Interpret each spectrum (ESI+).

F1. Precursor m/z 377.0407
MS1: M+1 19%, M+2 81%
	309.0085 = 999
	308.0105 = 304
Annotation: Likely inorganic or metal-containing ion. This scan alone may not settle the call. Confidence 0.78. Retention time: 487 s. CE 35.

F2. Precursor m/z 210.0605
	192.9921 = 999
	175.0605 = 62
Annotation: Likely inorganic or metal-containing ion. This scan alone may not settle the call. Confidence 0.78. Retention time: 487 s. CE 35.

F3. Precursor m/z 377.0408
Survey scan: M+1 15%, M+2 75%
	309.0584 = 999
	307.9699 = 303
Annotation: Likely inorganic or metal-containing ion. This scan alone may not settle the call. Confidence 0.78. Retention time: 488 s. CE 35.

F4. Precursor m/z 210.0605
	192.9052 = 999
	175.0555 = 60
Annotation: Likely inorganic or metal-containing ion. This scan alone may not settle the call. Confidence 0.78. Retention time: 489 s. CE 35.

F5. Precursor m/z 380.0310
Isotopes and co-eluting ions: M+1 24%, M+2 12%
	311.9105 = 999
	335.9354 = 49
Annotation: Likely inorganic or metal-containing ion. This scan alone may not settle the call. Confidence 0.78. Retention time: 489 s. CE 35.

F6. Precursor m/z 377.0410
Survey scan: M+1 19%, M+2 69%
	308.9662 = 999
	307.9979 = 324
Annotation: Likely inorganic or metal-containing ion. This scan alone may not settle the call. Confidence 0.78. Retention time: 490 s. CE 35.

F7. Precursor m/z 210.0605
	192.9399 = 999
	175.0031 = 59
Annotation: Likely inorganic or metal-containing ion. This scan alone may not settle the call. Confidence 0.78. Retention time: 491 s. CE 35.

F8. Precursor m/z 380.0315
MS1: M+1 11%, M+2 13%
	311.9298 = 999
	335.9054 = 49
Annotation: Likely inorganic or metal-containing ion. This scan alone may not settle the call. Confidence 0.78. Retention time: 491 s. CE 35.

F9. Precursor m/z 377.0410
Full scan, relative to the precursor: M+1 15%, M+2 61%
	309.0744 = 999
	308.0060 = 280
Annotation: Likely inorganic or metal-containing ion. This scan alone may not settle the call. Confidence 0.78. Retention time: 492 s. CE 35.

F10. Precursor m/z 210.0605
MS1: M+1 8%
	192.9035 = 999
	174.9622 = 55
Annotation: Likely inorganic or metal-containing ion. This scan alone may not settle the call. Confidence 0.78. Retention time: 493 s. CE 35.

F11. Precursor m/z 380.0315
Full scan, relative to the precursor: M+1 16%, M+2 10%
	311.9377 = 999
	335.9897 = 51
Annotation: Likely inorganic or metal-containing ion. This scan alone may not settle the call. Confidence 0.78. Retention time: 493 s. CE 35.

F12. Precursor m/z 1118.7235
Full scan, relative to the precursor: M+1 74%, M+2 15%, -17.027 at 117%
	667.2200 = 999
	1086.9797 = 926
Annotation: Best ion formula, uncertain: C60H96N9O11+. Another ion of the same compound would help confirm this. Confidence 0.82. Retention time: 493 s. CE 35.

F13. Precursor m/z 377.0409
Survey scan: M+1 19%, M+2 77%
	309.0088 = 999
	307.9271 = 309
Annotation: Likely inorganic or metal-containing ion. This scan alone may not settle the call. Confidence 0.78. Retention time: 494 s. CE 35.

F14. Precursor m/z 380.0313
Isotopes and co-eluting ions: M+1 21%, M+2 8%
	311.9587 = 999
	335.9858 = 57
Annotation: Likely inorganic or metal-containing ion. This scan alone may not settle the call. Confidence 0.78. Retention time: 495 s. CE 35.

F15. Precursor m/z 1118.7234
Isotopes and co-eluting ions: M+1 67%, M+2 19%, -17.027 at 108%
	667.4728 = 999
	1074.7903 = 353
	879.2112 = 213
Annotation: Best ion formula, uncertain: C60H96N9O11+. Another ion of the same compound would help confirm this. Confidence 0.82. Retention time: 495 s. CE 35.

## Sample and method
Study organism: Brassica oleracea var. capitata
Instrument: LTQ-FT (Thermo Fisher Scientific)
This injection: organism: Brassica oleracea var. capitata; tissue: leaf; cultivar: Hatukoi
Study: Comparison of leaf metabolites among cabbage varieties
